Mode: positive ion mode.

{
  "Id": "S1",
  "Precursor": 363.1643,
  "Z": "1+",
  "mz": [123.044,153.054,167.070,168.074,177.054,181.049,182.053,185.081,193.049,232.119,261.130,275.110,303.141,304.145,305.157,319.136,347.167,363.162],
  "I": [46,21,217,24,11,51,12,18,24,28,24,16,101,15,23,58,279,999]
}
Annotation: Small ions: 153.054 C8H9O3+, 123.044 C7H7O2+. Formula: undetermined. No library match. Observed at 1.7 min.

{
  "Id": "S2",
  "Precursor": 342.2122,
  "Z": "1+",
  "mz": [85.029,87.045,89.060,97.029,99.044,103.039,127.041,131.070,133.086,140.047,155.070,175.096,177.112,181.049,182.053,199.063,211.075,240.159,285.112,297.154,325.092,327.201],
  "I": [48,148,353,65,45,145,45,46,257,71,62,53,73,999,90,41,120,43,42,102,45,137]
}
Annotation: Best ion formula, uncertain: C14H32NO8+. Observed at 1.7 min.
Annotated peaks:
  85.029 C4H5O2+
  87.045 C4H7O2+
  89.060 C4H9O2+
  97.029 C5H5O2+
  99.044 C5H7O2+
  103.039 C4H7O3+
  131.070 C6H11O3+
  155.070 C8H11O3+
  175.096 C8H15O4+
  181.049 C9H9O4+
  240.159 C13H22NO3+
  297.154 C12H25O8+

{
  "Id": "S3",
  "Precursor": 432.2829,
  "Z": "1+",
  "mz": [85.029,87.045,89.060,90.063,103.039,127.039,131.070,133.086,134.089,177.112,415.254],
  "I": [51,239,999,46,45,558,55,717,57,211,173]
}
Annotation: Small ions: 131.070 C6H11O3+, 127.039 C6H7O3+, 89.060 C4H9O2+, 87.045 C4H7O2+, 85.029 C4H5O2+. Possible markers: 89.060 (polyethylene glycol unit). Formula: undetermined. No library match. Observed at 1.9 min.

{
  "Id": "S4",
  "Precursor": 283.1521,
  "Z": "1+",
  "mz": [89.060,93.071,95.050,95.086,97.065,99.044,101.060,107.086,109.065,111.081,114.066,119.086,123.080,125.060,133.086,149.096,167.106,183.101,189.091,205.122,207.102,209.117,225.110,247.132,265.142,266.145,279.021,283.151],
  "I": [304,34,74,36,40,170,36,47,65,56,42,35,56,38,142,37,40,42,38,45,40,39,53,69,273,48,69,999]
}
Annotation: Ion C13H24NaO5+, likely [M+Na]+ of C13H24O5; structure open. A better scan would help confirm this. Observed at 1.9 min.
Annotated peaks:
  89.060 C4H9O2+
  95.050 C6H7O+
  95.086 C7H11+
  97.065 C6H9O+
  99.044 C5H7O2+
  101.060 C5H9O2+
  107.086 C8H11+
  109.065 C7H9O+
  111.081 C7H11O+
  119.086 C9H11+
  123.080 C8H11O+
  125.060 C7H9O2+
  149.096 C10H13O+
  167.106 C10H15O2+
  183.101 C10H15O3+
  205.122 C13H17O2+
  209.117 C12H17O3+
  225.110 C10H18NaO4+
  265.142 C13H22NaO4+
  283.151 C13H24NaO5+ precursor

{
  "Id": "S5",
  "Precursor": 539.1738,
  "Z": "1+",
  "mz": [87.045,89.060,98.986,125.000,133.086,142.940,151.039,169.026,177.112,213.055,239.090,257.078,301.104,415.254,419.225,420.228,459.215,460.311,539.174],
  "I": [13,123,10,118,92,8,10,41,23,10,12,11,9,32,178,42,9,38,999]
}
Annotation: Small ions: 89.060 C4H9O2+, 87.045 C4H7O2+. Possible markers: 89.060 (polyethylene glycol unit). Formula: undetermined. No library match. Observed at 2.0 min.

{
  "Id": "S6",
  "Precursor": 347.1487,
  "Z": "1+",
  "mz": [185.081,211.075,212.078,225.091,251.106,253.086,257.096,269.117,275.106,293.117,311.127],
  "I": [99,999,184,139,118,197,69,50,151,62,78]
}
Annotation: Tentatively Oc1ccc2cc1-c1cc(ccc1O)CC(O)C(O)CC(O)C(O)C2 or a related isomer (C19H22O6, [M+H]+). Observed at 2.0 min.
Annotated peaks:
  185.081 C9H13O4+
  211.075 C14H11O2+
  225.091 C15H13O2+
  251.106 C17H15O2+
  253.086 C16H13O3+
  257.096 C19H13O+
  269.117 C17H17O3+
  275.106 C19H15O2+
  293.117 C19H17O3+
  311.127 C19H19O4+
Ranked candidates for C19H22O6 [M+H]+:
  Oc1ccc2cc1-c1cc(ccc1O)CC(O)C(O)CC(O)C(O)C2: 35%
  Oc1ccc2cc1-c1cc(ccc1O)CC(O)C(O)C(O)CC(O)C2: 11%
  other: 54%

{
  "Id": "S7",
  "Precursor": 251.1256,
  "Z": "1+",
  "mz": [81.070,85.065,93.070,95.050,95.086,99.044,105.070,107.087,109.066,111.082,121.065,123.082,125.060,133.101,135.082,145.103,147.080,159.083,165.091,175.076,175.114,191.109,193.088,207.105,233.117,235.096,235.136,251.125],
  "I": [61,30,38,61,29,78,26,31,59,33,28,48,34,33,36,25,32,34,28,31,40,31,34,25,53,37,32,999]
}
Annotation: Small ions: 125.060 C7H9O2+, 99.044 C5H7O2+, 95.086 C7H11+, 95.050 C6H7O+, 93.070 C7H9+, 85.065 C5H9O+, 81.070 C6H9+. Formula: undetermined. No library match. Observed at 2.0 min.

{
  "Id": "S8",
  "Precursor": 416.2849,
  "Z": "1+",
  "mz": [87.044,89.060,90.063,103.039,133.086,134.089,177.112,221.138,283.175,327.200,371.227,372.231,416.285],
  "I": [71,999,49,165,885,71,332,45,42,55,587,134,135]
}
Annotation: Ion C18H42NO9+, likely [M+NH4]+ of C18H38O9; structure open. Likely class: Organooxygen compounds. Observed at 2.0 min.
Annotated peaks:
  87.044 C4H7O2+
  89.060 C4H9O2+
  103.039 C4H7O3+
  221.138 C10H21O5+
  283.175 C12H27O7+
  327.200 C14H31O8+
  371.227 C16H35O9+
  416.285 C18H42NO9+ precursor
Ranked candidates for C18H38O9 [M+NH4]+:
  3,6,9,12,15,18,21,24-octaoxahexacosan-1-ol, CCOCCOCCOCCOCCOCCOCCOCCOCCO: 41%
  other: 59%

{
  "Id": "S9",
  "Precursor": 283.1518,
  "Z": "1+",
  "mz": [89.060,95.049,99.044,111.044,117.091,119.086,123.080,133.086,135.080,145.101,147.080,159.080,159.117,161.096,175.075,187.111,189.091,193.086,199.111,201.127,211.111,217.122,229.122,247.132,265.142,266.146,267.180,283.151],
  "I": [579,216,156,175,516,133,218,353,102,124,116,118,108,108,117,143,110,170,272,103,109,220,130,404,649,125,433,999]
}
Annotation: Best ion formula, uncertain: C13H24NaO5+. A better scan would help confirm this. Observed at 2.1 min.
Annotated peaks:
  89.060 C4H9O2+
  95.049 C6H7O+
  99.044 C5H7O2+
  111.044 C6H7O2+
  117.091 C6H13O2+
  119.086 C9H11+
  123.080 C8H11O+
  135.080 C9H11O+
  145.101 C11H13+
  147.080 C10H11O+
  159.080 C11H11O+
  159.117 C12H15+
  161.096 C11H13O+
  187.111 C13H15O+
  265.142 C13H22NaO4+
  283.151 C13H24NaO5+ precursor

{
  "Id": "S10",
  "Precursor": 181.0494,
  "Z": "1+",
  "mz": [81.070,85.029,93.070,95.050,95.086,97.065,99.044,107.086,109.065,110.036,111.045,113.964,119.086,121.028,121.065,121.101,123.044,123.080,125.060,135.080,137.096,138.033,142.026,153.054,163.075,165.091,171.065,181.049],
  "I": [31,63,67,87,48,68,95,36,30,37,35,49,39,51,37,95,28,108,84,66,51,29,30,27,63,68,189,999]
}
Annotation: Composition C9H9O4+; not identified further. Observed at 2.1 min.

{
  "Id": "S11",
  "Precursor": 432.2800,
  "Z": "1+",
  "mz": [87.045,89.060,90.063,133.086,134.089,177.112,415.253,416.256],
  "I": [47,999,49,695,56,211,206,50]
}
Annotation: Likely Nonaethylene glycol, OCCOCCOCCOCCOCCOCCOCCOCCOCCO (C18H38O10, [M+NH4]+). Likely class: Organooxygen compounds. Observed at 2.2 min.
Annotated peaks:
  87.045 C4H7O2+
  89.060 C4H9O2+ (*CCOCCO)
  415.253 C18H39O10+
Ranked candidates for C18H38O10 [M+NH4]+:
  Nonaethylene glycol, OCCOCCOCCOCCOCCOCCOCCOCCOCCO: 88%
  other: 12%

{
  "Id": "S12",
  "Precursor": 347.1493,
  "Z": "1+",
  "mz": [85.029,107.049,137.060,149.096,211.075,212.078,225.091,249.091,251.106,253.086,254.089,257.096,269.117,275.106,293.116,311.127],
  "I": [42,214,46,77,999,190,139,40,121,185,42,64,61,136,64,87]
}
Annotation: Tentatively Oc1ccc2cc1-c1cc(ccc1O)CC(O)C(O)CC(O)C(O)C2 or a related isomer (C19H22O6, [M+H]+). Observed at 2.2 min.
Annotated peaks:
  85.029 C4H5O2+
  107.049 C7H7O+
  137.060 C8H9O2+
  149.096 C10H13O+
  211.075 C14H11O2+
  225.091 C15H13O2+
  249.091 C17H13O2+
  251.106 C17H15O2+
  253.086 C16H13O3+
  257.096 C19H13O+
  269.117 C17H17O3+
  275.106 C19H15O2+
  293.116 C19H17O3+
  311.127 C19H19O4+
Ranked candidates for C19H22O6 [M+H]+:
  Oc1ccc2cc1-c1cc(ccc1O)CC(O)C(O)CC(O)C(O)C2: 35%
  Oc1ccc2cc1-c1cc(ccc1O)CC(O)C(O)C(O)CC(O)C2: 10%
  other: 55%

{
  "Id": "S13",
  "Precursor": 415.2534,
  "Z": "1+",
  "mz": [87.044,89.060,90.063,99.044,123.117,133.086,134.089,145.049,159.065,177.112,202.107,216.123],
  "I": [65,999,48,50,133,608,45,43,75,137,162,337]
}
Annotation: Likely Nonaethylene glycol, OCCOCCOCCOCCOCCOCCOCCOCCOCCO (C18H38O10, [M+H]+). Likely class: Organooxygen compounds. Observed at 2.2 min.
Annotated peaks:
  87.044 C4H7O2+
  89.060 C4H9O2+ (*CCOCCO)
  99.044 C5H7O2+
  123.117 C9H15+
  145.049 C6H9O4+
  159.065 C7H11O4+
Ranked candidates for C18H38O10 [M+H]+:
  Nonaethylene glycol, OCCOCCOCCOCCOCCOCCOCCOCCOCCO: 86%
  other: 14%

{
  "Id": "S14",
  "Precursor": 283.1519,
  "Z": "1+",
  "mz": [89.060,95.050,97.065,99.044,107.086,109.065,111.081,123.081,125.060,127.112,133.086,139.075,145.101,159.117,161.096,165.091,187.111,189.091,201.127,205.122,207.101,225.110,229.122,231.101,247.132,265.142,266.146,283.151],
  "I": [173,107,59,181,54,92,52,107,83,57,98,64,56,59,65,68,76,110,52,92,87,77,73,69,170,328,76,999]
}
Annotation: Ion C13H24NaO5+, likely [M+Na]+ of C13H24O5; structure open. A better scan would help confirm this. Observed at 2.2 min.
Annotated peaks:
  89.060 C4H9O2+
  95.050 C6H7O+
  97.065 C6H9O+
  99.044 C5H7O2+
  107.086 C8H11+
  109.065 C7H9O+
  111.081 C7H11O+
  123.081 C8H11O+
  125.060 C7H9O2+
  127.112 C8H15O+
  139.075 C8H11O2+
  145.101 C11H13+
  159.117 C12H15+
  161.096 C11H13O+
  165.091 C10H13O2+
  187.111 C13H15O+
  205.122 C13H17O2+
  225.110 C10H18NaO4+
  283.151 C13H24NaO5+ precursor

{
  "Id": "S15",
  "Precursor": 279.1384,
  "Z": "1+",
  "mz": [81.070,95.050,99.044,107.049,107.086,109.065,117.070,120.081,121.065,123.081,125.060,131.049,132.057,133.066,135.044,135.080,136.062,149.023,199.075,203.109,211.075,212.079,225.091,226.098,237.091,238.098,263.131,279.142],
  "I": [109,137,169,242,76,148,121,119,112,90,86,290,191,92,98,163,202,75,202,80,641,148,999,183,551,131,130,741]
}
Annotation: Losses from the precursor: C3H6 to 237.091, C5H8 to 211.075. Small ions: 136.062 C5H6N5+, 135.080 C9H11O+, 121.065 C8H9O+, 120.081 C8H10N+, 117.070 C9H9+, 109.065 C7H9O+, 107.086 C8H11+, 107.049 C7H7O+, 99.044 C5H7O2+, 95.050 C6H7O+, 81.070 C6H9+. Possible markers: 136.062 (protonated adenine). Ranked ion formulas (unconfirmed): C19H19O2+ (79% of fragment height). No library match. Observed at 2.3 min.

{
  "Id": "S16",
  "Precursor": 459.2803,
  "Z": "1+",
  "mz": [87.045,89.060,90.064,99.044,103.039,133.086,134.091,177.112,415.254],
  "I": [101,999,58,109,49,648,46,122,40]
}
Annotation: Likely decaethylene glycol, OCCOCCOCCOCCOCCOCCOCCOCCOCCOCCO (C20H42O11, [M+H]+). Likely class: Organooxygen compounds. Observed at 2.3 min.
Annotated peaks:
  87.045 C4H7O2+
  89.060 C4H9O2+ (*CCOCCO)
  99.044 C5H7O2+
  103.039 C4H7O3+
  415.254 C18H39O10+
Ranked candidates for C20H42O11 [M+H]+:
  decaethylene glycol, OCCOCCOCCOCCOCCOCCOCCOCCOCCOCCO: 89%
  other: 11%

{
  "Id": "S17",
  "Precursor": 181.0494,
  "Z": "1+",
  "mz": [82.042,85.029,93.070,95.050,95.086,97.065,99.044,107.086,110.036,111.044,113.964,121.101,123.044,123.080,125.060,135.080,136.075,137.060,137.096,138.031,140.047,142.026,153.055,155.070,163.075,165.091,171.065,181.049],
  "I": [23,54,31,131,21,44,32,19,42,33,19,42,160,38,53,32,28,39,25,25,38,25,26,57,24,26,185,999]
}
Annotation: Composition C9H9O4+; not identified further. Possibly formed in the source. Observed at 2.4 min.
Annotated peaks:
  85.029 C4H5O2+
  93.070 C7H9+
  95.050 C6H7O+
  97.065 C6H9O+
  99.044 C5H7O2+
  110.036 C6H6O2+•
  111.044 C6H7O2+
  123.044 C7H7O2+
  125.060 C7H9O2+
  137.060 C8H9O2+
  138.031 C7H6O3+•
  140.047 C7H8O3+•
  142.026 C6H6O4+•
  153.055 C8H9O3+
  181.049 C9H9O4+ precursor

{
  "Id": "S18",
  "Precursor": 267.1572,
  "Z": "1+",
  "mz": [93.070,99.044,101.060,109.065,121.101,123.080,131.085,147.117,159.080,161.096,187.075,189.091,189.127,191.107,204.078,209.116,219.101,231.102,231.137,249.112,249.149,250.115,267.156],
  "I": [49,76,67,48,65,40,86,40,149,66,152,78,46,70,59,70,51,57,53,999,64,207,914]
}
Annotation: Small ions: 131.085 C10H11+, 121.101 C9H13+, 101.060 C5H9O2+, 99.044 C5H7O2+. Formula: undetermined. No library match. Observed at 2.4 min.

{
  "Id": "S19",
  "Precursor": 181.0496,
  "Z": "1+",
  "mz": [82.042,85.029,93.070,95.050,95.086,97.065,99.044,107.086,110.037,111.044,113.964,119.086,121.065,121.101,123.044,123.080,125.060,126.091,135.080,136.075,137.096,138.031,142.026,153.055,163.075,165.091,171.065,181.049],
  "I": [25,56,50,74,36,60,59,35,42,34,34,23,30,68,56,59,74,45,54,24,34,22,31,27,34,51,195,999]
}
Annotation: Composition C9H9O4+; not identified further. Observed at 2.5 min.

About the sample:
Source given for the study: drinking fountain
Acquired on: Q Exactive
Preparation in this study: Swabs of drinking fountains extracted and analysed by untargeted LC-MS/MS on a Q Exactive.
Setting: public drinking fountain
Material: drinking fountain swab
Title: Wide MS Course Human Habitat Group 5
